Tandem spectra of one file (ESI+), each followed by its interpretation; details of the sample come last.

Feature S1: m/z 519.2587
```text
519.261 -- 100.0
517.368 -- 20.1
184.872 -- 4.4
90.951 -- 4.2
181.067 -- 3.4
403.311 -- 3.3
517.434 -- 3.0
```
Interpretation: Ion formula probably C27H34F3N4O3+. A better scan would help confirm this. Observed at 7.5 min.

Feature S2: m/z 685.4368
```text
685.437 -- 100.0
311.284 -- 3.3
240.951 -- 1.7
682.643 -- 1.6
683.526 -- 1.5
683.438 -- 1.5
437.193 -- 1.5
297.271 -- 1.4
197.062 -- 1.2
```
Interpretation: The ion is C42H63NaO4P+. Another ion of the same compound would help confirm this. Observed at 7.0 min.

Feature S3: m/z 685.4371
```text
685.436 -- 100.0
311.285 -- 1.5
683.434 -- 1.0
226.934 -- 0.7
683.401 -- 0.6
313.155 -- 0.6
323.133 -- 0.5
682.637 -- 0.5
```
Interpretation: Ion formula probably C37H67O7P2+. A better scan would help confirm this. Observed at 7.4 min.

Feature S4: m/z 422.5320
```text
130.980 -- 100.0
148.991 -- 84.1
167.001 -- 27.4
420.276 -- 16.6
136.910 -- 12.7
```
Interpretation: Likely inorganic or metal-containing ion. Confidence 0.80. Observed at 5.4 min.

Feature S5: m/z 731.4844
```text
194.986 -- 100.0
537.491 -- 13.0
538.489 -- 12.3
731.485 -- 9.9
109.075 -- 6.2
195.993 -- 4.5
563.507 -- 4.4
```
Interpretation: The ion is C37H73NaO10P+. Another ion of the same compound would help confirm this. Observed at 6.5 min.

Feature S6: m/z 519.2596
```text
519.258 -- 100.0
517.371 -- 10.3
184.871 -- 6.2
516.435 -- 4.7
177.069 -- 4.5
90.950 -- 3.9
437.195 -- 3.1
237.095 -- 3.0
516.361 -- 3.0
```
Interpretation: Ion formula probably C27H34F3N4O3+. A better scan would help confirm this. Observed at 7.5 min.

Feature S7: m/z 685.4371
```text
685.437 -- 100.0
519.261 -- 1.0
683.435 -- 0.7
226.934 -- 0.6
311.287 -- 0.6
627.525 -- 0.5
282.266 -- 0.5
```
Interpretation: Ion formula probably C37H67O7P2+. A better scan would help confirm this. Observed at 7.3 min.

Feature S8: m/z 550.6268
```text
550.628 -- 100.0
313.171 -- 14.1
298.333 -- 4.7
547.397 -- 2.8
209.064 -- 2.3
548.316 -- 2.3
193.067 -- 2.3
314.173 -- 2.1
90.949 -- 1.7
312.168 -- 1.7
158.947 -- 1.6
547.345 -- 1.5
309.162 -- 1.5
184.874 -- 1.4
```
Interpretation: Likely inorganic or metal-containing ion. A better scan would help confirm this. Confidence 0.78. Observed at 7.4 min.

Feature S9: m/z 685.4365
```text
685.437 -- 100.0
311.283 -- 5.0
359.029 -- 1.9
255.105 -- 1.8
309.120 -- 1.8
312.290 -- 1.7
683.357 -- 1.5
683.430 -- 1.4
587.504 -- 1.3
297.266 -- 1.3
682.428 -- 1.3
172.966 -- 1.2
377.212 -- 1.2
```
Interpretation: The ion is C42H63NaO4P+. Another ion of the same compound would help confirm this. Observed at 6.9 min.

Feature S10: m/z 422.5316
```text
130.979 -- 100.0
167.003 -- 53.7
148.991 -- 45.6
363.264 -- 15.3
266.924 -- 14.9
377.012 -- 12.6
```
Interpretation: Likely inorganic or metal-containing ion. Confidence 0.80. Observed at 5.5 min.

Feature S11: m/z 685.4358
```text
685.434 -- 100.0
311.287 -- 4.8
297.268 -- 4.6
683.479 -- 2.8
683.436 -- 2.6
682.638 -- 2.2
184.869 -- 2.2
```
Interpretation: Ion formula probably C42H63NaO4P+. A better scan would help confirm this. Observed at 6.6 min.

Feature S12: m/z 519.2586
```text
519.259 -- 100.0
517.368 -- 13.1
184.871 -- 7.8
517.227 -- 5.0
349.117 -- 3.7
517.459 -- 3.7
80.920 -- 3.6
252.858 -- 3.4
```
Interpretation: Ion formula probably C27H34F3N4O3+. A better scan would help confirm this. Observed at 7.4 min.

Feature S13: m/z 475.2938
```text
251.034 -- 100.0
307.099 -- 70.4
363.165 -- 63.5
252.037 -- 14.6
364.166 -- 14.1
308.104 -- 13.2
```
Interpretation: Ion formula probably C26H35N8O+. Another ion of the same compound would help confirm this. Observed at 5.7 min.

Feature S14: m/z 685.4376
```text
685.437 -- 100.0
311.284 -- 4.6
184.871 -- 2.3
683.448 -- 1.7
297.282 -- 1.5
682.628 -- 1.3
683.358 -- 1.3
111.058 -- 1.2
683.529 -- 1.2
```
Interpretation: The ion is C42H63NaO4P+. Another ion of the same compound would help confirm this. Observed at 7.0 min.

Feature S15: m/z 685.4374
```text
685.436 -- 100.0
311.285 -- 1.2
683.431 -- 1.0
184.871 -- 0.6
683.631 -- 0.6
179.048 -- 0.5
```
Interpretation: Ion formula probably C37H67O7P2+. A better scan would help confirm this. Observed at 7.3 min.

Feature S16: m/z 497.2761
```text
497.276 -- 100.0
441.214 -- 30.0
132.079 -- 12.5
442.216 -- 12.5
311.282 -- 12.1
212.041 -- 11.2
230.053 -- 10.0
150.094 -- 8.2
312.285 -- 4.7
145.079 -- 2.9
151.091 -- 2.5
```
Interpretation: Ion formula probably C26H34N8NaO+. A better scan would help confirm this. Confidence 0.78. Observed at 5.7 min.
Assigned peaks: 132.079: C7H11NNa+; 212.041: C7H5N6NaO+•; 441.214: C22H26N8NaO+; 497.276: precursor

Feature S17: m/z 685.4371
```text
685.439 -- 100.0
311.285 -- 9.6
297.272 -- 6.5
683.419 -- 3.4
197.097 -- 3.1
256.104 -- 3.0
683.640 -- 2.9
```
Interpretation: Ion formula probably C42H63NaO4P+. A better scan would help confirm this. Observed at 6.7 min.

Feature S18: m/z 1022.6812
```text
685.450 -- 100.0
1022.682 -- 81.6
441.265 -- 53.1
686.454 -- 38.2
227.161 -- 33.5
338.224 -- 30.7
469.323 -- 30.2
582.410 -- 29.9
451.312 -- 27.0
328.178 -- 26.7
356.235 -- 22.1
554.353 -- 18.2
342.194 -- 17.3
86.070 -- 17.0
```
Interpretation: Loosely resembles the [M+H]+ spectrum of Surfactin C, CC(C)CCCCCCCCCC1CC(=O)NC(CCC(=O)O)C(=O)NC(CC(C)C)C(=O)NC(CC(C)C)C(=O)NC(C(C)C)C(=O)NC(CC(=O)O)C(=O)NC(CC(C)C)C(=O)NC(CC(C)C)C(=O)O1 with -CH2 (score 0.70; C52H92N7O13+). Observed at 6.2 min.

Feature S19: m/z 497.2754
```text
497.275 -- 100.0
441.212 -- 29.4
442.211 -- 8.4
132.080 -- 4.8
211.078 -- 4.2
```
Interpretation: Ion formula probably C26H34N8NaO+. Confidence 0.80. Observed at 5.7 min.
Assigned peaks: 132.080: C9H10N+; 441.212: C22H26N8NaO+; 497.275: precursor

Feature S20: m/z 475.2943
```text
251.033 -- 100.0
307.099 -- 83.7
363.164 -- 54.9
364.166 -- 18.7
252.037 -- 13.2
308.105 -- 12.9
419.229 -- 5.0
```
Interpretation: Ion formula probably C26H35N8O+. Another ion of the same compound would help confirm this. Some main peaks are unassigned, so the spectrum may be mixed. Observed at 5.7 min.

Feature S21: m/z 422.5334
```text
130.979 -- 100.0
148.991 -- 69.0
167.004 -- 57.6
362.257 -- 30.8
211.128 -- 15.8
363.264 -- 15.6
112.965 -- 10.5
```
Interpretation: Likely inorganic or metal-containing ion. Confidence 0.80. Observed at 5.4 min.

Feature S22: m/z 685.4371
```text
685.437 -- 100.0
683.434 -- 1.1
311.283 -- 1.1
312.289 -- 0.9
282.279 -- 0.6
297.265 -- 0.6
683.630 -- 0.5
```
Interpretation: Ion formula probably C37H67O7P2+. A better scan would help confirm this. Observed at 7.3 min.

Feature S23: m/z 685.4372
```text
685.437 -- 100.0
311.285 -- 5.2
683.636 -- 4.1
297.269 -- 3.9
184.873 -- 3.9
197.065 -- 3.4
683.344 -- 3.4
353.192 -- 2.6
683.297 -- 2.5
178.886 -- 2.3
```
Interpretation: Ion formula probably C42H63NaO4P+. A better scan would help confirm this. Observed at 6.6 min.

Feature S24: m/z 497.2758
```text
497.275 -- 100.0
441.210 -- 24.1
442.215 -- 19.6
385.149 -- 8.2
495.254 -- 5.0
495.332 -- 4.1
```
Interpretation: Ion formula probably C27H37N4O5+. A better scan would help confirm this. Observed at 5.8 min.

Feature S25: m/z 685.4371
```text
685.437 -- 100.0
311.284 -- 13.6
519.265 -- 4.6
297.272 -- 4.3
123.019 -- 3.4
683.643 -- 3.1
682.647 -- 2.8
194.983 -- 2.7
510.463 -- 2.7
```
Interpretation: Ion formula probably C42H63NaO4P+. A better scan would help confirm this. Observed at 6.7 min.

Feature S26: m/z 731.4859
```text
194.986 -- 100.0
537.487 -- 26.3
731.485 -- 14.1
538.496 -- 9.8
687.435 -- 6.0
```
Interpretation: The ion is C37H73NaO10P+. Another ion of the same compound would help confirm this. Observed at 6.5 min.

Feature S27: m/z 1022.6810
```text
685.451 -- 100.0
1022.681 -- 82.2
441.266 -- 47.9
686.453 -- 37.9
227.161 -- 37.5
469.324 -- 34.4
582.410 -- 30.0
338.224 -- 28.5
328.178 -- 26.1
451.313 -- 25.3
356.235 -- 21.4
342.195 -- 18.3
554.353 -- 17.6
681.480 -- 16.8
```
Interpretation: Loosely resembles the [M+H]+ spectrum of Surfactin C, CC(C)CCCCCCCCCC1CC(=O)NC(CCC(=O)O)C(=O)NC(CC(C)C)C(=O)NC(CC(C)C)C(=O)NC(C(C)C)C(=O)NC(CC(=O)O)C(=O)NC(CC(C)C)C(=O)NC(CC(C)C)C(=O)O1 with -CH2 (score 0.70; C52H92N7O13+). Observed at 6.1 min.

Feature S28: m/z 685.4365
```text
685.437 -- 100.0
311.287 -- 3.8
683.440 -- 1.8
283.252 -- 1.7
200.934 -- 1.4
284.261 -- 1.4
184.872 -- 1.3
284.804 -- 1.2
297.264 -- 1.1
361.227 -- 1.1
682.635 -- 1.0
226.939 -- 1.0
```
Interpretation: Ion formula probably C37H67O7P2+. A better scan would help confirm this. Observed at 7.0 min.

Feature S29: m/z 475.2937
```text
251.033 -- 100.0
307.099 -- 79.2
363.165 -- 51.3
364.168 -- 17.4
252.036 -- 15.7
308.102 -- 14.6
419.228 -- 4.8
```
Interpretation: Ion formula probably C26H35N8O+. Another ion of the same compound would help confirm this. Observed at 5.7 min.

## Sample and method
Organism: Staphylococcus sp.
Instrument: impact HD
Setting: human skin isolate
Extract: SPE HLB, 100% MeOH elution
Material: culture extract of skin isolate
Medium: TSB
Dataset: Human Skin Microbiome Isolates
Accession: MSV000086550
